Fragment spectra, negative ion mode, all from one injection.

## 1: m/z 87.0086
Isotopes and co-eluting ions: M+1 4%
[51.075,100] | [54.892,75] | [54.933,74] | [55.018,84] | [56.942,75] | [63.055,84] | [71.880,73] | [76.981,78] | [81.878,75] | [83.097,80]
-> Likely inorganic or metal-containing ion. Estimated probability 0.65. Retention 7.0 min. CE 35.

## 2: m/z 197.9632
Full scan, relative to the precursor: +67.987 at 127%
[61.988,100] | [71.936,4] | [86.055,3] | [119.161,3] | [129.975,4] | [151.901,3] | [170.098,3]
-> Reads as salt cluster ion (C2H2NO7Na2-). This scan alone may not settle the call. Estimated probability 0.95. Retention 7.0 min. CE 35.

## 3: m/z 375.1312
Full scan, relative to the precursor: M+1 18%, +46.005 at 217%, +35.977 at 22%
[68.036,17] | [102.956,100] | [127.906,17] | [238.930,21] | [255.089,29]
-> Tentative composition C17H19N4O6-. Some main peaks are unassigned, so the spectrum may be mixed. Retention 7.2 min. CE 35.

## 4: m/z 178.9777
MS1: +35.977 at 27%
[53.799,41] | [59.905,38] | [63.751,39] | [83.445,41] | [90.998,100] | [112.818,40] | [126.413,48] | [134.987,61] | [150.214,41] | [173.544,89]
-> Likely inorganic or metal-containing ion. This scan alone may not settle the call. Estimated probability 0.78. Retention 7.2 min. CE 35.

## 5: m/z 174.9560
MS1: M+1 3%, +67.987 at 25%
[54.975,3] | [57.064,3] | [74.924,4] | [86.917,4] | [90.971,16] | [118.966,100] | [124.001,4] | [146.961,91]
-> Reads as calcium adduct ion (CaC3H3O6-). Estimated probability 0.89. Retention 7.1 min. CE 35.

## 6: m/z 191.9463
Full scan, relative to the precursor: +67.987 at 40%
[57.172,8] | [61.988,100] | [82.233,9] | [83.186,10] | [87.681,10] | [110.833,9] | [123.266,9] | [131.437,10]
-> Likely inorganic or metal-containing ion. This scan alone may not settle the call. Estimated probability 0.78. Retention 7.3 min. CE 35.

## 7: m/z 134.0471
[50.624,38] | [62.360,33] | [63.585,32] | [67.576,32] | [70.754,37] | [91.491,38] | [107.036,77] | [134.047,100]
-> Tentative composition C5H4N5-. This scan alone may not settle the call. Some main peaks are unassigned, so the spectrum may be mixed. Retention 7.3 min. CE 35.

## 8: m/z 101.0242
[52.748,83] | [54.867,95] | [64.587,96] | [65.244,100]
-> Composition C4H5O3-; not identified further. This scan alone may not settle the call. Some main peaks are unassigned, so the spectrum may be mixed. The spectrum may be mixed. Retention 7.2 min. CE 35.

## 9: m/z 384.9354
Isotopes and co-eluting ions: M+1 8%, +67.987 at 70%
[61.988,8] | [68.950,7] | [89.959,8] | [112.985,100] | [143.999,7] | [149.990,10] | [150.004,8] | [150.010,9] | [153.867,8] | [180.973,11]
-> Likely inorganic or metal-containing ion. Estimated probability 0.80. Retention 7.0 min. CE 35.

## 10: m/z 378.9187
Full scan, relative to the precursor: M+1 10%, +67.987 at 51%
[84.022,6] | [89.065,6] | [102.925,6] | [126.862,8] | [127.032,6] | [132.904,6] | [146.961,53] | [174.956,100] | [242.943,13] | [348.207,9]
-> Likely inorganic or metal-containing ion. Estimated probability 0.80. Retention 7.3 min. CE 35.

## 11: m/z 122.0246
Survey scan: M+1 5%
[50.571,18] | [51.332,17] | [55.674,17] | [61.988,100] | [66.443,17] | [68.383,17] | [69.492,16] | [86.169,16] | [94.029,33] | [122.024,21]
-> Tentative composition C6H4NO2-. Some main peaks are unassigned, so the spectrum may be mixed. Retention 7.2 min. CE 35.

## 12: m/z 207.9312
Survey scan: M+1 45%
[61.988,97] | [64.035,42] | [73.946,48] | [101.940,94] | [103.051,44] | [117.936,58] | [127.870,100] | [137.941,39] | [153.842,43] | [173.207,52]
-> Likely inorganic or metal-containing ion. Estimated probability 0.65. Retention 7.2 min. CE 35.

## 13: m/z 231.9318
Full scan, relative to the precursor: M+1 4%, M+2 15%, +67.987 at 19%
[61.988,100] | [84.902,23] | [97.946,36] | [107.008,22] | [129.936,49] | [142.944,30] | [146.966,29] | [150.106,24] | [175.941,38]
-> Likely inorganic or metal-containing ion. Estimated probability 0.80. Retention 7.0 min. CE 35.

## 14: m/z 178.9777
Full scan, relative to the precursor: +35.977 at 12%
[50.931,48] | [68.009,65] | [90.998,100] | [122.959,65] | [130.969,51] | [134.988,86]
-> Likely inorganic or metal-containing ion. This scan alone may not settle the call. Estimated probability 0.78. Retention 7.1 min. CE 35.

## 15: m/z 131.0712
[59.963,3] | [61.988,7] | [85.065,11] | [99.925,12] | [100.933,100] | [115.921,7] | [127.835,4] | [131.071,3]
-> Likely inorganic or metal-containing ion. Estimated probability 0.80. The spectrum may be mixed. Retention 7.3 min. CE 35.

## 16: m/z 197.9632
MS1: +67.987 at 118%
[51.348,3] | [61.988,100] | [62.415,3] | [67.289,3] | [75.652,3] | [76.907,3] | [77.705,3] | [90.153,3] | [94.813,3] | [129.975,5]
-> Reads as salt cluster ion (C2H2NO7Na2-). This scan alone may not settle the call. Estimated probability 0.95. Retention 7.1 min. CE 35.

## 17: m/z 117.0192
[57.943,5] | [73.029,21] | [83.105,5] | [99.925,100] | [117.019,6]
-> Likely inorganic or metal-containing ion. Estimated probability 0.65. The spectrum may be mixed. Retention 7.3 min. CE 35.

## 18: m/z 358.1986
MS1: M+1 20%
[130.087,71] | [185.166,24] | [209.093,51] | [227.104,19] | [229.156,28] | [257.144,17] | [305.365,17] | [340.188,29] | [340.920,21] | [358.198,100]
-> C16H28N3O6-; most likely C16H29N3O6 as [M-H]-. No structure assigned. Estimated probability 0.76. Retention 7.3 min. CE 35.
Peak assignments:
m/z 358.198 C16H28N3O6- (precursor)
m/z 229.156 C11H21N2O3-
m/z 227.104 C10H15N2O4-
m/z 209.093 C10H13N2O3-
m/z 185.166 C10H21N2O-
m/z 130.087 C6H12NO2-
Chance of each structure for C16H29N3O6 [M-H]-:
Asp-Ile-Leu, CCC(C)C(NC(=O)C(N)CC(=O)O)C(=O)NC(CC(C)C)C(=O)O: 0.14
Glu-Val-Leu, CC(C)CC(NC(=O)C(NC(=O)C(N)CCC(=O)O)C(C)C)C(=O)O: 0.13
Glu-Val-Ile, CCC(C)C(NC(=O)C(NC(=O)C(N)CCC(=O)O)C(C)C)C(=O)O: 0.09
Asp-Ile-Ile, CCC(C)C(NC(=O)C(NC(=O)C(N)CC(=O)O)C(C)CC)C(=O)O: 0.08
CCCC(NC(=O)CCC(N)C(=O)O)C(=O)NC(CC(C)C)C(=O)O (in silico): 0.06
not listed: 0.50

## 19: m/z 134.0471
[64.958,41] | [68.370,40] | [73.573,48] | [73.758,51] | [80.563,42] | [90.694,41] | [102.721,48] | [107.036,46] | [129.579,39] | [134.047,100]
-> Tentative composition C5H4N5-. This scan alone may not settle the call. Some main peaks are unassigned, so the spectrum may be mixed. Retention 7.0 min. CE 35.

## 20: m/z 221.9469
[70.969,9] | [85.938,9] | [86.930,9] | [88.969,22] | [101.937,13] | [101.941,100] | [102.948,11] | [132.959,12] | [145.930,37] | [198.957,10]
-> Likely inorganic or metal-containing ion. Estimated probability 0.80. Retention 7.0 min. CE 35.

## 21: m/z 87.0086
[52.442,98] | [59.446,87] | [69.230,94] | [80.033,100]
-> Tentative composition C3H3O3-. May be an in-source fragment. Some main peaks are unassigned, so the spectrum may be mixed. Retention 7.3 min. CE 35.

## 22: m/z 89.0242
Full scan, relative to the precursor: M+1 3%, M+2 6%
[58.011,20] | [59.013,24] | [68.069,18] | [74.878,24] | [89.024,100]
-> Tentative composition C3H5O3-. Retention 7.0 min. CE 35.

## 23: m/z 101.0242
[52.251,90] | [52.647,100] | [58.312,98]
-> Composition C4H5O3-; not identified further. This scan alone may not settle the call. Some main peaks are unassigned, so the spectrum may be mixed. The spectrum may be mixed. Retention 7.3 min. CE 35.

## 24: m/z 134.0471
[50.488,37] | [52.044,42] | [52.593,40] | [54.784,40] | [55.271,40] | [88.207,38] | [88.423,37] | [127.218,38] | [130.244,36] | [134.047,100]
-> Tentative composition C5H4N5-. This scan alone may not settle the call. Some main peaks are unassigned, so the spectrum may be mixed. Retention 7.2 min. CE 35.

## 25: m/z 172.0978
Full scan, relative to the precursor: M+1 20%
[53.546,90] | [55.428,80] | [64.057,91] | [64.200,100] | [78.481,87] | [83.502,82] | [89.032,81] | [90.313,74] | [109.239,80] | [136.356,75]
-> Tentative composition C8H14NO3-. This scan alone may not settle the call. Some main peaks are unassigned, so the spectrum may be mixed. Retention 7.3 min. CE 35.

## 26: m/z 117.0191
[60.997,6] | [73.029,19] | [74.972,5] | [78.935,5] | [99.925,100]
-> Likely inorganic or metal-containing ion. Estimated probability 0.65. The spectrum may be mixed. Retention 7.0 min. CE 35.

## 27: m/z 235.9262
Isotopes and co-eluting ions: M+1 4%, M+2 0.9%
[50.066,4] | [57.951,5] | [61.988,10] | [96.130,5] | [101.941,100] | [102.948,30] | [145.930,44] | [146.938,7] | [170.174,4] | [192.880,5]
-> Likely inorganic or metal-containing ion. Estimated probability 0.80. Retention 7.0 min. CE 35.

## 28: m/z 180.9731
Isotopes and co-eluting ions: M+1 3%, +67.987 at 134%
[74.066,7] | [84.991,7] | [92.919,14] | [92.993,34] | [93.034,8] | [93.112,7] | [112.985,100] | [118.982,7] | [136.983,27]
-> Likely Trifluoroacetic acid, O=C(O)C(F)(F)F (C2HF3O2, [M-H+HCOONa]-). This ion alone may not settle the call. Estimated probability 0.74. Retention 7.3 min. CE 35.
Peak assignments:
m/z 136.983 C2HF3NaO2- (loss of CO2)
m/z 112.985 C2F3O2- (loss of CHNaO2)
m/z 84.991 CF3O- (loss of C2HNaO3)

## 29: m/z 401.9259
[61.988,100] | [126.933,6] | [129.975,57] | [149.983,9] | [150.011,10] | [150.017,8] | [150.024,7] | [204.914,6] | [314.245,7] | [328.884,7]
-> Reads as salt cluster ion (C5H5NO13Na5-). Estimated probability 0.97. The spectrum may be mixed. Retention 7.2 min. CE 35.

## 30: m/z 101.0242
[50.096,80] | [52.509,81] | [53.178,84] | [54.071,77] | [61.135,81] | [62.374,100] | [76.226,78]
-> Tentative composition C4H5O3-. This scan alone may not settle the call. Some main peaks are unassigned, so the spectrum may be mixed. The spectrum may be mixed. Retention 7.1 min. CE 35.

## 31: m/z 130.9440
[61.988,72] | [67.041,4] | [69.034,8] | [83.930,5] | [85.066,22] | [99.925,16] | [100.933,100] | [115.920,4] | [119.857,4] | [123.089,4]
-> Likely inorganic or metal-containing ion. Estimated probability 0.80. The spectrum may be mixed. Retention 7.3 min. CE 35.

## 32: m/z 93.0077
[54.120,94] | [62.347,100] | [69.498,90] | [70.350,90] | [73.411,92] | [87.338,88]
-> Likely inorganic or metal-containing ion. This scan alone may not settle the call. Estimated probability 0.78. Retention 7.3 min. CE 35.

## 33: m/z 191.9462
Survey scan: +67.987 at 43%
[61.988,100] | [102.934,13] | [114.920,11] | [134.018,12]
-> Likely inorganic or metal-containing ion. This scan alone may not settle the call. Estimated probability 0.78. Retention 7.1 min. CE 35.

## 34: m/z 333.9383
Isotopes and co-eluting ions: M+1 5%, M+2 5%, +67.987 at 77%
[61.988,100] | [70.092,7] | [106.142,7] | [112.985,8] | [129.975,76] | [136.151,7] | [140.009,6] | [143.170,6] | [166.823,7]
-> Reads as salt cluster ion (C4H4NO11Na4-). Estimated probability 0.94. Retention 7.3 min. CE 35.

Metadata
Species: Vibrio cholerae
MS platform: Thermo Fusion Orbitrap
Run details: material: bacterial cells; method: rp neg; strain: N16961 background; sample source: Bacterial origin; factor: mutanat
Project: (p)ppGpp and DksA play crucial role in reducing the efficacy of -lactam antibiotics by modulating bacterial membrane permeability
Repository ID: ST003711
